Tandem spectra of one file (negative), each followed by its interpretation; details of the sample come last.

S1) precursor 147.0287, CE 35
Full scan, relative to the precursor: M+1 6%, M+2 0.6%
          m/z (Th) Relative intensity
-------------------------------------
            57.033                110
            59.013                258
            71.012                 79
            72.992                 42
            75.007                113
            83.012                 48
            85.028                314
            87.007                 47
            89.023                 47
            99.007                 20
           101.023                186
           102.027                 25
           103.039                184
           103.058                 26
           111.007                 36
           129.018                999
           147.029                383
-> Ion formula C5H7O5-; adduct and structure open. Observed at 533 s.

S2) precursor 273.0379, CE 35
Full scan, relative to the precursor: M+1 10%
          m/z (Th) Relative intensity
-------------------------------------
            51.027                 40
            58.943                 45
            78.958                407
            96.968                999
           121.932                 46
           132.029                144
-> Ion formula C7H14O9P-; adduct and structure open. This scan alone may not settle the call. Observed at 534 s.

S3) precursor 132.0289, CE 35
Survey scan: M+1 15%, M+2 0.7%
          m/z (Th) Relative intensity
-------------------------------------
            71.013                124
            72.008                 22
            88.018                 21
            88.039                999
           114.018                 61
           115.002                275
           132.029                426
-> Mass differences fit NH3 to 115.002, CO2 to 88.039. Observed at 511 s.

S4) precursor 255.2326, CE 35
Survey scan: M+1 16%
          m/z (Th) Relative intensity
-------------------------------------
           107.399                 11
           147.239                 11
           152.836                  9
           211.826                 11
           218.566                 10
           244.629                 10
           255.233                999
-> Best ion formula, uncertain: C16H31O2-. This scan alone may not settle the call. Observed at 499 s.

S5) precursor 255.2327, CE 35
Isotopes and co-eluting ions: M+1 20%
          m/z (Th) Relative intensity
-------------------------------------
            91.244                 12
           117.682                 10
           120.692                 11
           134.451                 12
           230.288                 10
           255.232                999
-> Best ion formula, uncertain: C16H31O2-. This scan alone may not settle the call. Observed at 524 s.

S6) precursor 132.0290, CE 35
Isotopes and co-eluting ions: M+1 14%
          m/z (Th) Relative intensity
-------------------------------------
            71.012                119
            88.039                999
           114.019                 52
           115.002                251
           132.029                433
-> Mass differences fit NH3 to 115.002, CO2 to 88.039. Observed at 537 s.

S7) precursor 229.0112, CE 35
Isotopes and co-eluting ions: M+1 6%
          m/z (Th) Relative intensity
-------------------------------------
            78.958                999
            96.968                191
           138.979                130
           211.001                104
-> Best ion formula, uncertain: C5H10O8P-. This ion alone may not settle the call. Observed at 508 s.

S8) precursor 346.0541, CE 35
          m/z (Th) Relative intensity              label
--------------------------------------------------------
            59.012                 62
            71.012                 77
            78.958                435
            87.007                177
            88.039                441
            96.871                 37
            96.968                126
           114.019                189
           115.002                111
           129.019                 40
           130.050                137
           132.029                999
           154.011                478
           156.029                 73
           171.005                140
           174.040                763       C4H6N4O4-•
           219.005                 38
           230.809                 47
           246.733                 44
-> Ion formula C10H13N5O7P-; adduct and structure open. This scan alone may not settle the call. (p = 0.90) The spectrum may be mixed. Observed at 505 s.

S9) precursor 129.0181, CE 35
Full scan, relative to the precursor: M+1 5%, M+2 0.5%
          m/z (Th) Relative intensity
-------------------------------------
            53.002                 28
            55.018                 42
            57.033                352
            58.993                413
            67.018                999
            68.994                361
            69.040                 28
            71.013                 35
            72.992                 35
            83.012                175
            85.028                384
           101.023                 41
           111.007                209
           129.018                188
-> Mass differences fit H2O to 111.007, CO2 to 85.028, CH2O2 to 83.012. Observed at 524 s.

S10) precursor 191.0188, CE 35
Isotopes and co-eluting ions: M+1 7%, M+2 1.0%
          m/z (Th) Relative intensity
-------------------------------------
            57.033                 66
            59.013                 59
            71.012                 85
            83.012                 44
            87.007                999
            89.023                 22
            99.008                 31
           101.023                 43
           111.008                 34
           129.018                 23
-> C6H7O7-; most likely C6H8O7 as [M-H]-. No structure assigned. Observed at 514 s.

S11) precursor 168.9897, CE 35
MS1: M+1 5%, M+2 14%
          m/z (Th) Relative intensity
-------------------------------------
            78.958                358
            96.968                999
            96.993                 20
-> [M-H]- of C3H7O6P, probably Dihydroxyacetone phosphate, O=C(CO)COP(=O)(O)O. Observed at 527 s.

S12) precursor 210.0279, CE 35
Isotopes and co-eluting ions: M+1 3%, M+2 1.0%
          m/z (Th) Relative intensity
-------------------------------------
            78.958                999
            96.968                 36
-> Ion formula C4H9N3O5P-; adduct and structure open. This scan alone may not settle the call. Observed at 531 s.

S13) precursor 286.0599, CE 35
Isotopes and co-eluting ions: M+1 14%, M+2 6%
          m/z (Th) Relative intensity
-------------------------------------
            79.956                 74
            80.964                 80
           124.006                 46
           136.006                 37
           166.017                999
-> C8H16NO8S-; most likely C8H17NO8S as [M-H]-. No structure assigned. Observed at 489 s.

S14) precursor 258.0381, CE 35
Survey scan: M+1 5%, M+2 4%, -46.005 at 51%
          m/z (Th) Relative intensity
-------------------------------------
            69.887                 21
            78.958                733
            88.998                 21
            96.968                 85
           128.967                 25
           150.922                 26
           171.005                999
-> Best ion formula, uncertain: C6H13NO8P-. This scan alone may not settle the call. Observed at 524 s.

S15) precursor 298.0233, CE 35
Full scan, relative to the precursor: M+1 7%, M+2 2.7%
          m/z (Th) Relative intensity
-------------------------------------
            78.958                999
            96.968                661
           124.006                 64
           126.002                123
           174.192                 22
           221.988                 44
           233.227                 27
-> Reads as inorganic or metal-containing ion. (p = 0.80). Observed at 505 s.

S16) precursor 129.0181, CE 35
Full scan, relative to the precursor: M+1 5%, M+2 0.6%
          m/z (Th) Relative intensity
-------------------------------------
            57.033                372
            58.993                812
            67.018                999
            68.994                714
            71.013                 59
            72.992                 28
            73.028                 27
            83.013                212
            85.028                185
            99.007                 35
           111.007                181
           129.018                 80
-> Mass differences fit H2O to 111.007, CO2 to 85.028, CH2O2 to 83.013. Observed at 499 s.

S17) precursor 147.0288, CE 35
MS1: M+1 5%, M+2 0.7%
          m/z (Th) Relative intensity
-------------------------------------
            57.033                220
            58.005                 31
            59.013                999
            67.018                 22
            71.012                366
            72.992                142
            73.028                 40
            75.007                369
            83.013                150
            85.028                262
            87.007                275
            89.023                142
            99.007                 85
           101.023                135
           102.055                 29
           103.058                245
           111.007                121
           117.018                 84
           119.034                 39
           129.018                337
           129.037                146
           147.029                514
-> Mass differences fit H2O to 129.018, CH2O2 to 101.023, C2H4O2 to 87.007, CH2O2 + H2O to 83.013. Observed at 508 s.

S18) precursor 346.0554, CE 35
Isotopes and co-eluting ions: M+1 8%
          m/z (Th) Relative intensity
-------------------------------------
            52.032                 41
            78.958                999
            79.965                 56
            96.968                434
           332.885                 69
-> Best ion formula, uncertain: C10H13N5O7P-. Observed at 530 s.

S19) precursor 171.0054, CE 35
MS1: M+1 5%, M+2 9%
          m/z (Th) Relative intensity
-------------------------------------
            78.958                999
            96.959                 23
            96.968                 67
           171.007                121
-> C3H8O6P-; most likely C3H9O6P as [M-H]-. No structure assigned. Observed at 505 s.

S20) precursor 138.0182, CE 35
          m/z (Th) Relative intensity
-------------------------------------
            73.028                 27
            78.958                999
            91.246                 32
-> Reads as inorganic or metal-containing ion. (p = 0.80). Observed at 521 s.

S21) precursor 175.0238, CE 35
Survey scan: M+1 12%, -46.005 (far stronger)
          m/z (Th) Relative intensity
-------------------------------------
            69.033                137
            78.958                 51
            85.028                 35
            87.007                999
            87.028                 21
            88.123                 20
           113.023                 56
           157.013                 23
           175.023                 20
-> Ion formula C6H7O6-; adduct and structure open. Observed at 527 s.

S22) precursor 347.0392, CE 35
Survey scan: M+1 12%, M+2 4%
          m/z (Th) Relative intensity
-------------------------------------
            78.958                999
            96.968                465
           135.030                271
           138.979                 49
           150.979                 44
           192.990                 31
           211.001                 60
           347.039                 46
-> Best ion formula, uncertain: C10H12N4O8P-. This scan alone may not settle the call. Observed at 534 s.

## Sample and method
Organism or sample type: Mus musculus
Mass spectrometer: Thermo Q Exactive Orbitrap
Study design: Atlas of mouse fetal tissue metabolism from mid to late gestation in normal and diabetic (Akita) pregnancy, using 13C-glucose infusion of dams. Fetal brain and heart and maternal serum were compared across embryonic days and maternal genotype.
This injection: genotype: Akita diabetic dam; material: fetal heart; health: diabetic pregnancy (hyperglycemic); treatment: 13C-glucose infusion of dam for 3 hours; time: embryonic day 15
Data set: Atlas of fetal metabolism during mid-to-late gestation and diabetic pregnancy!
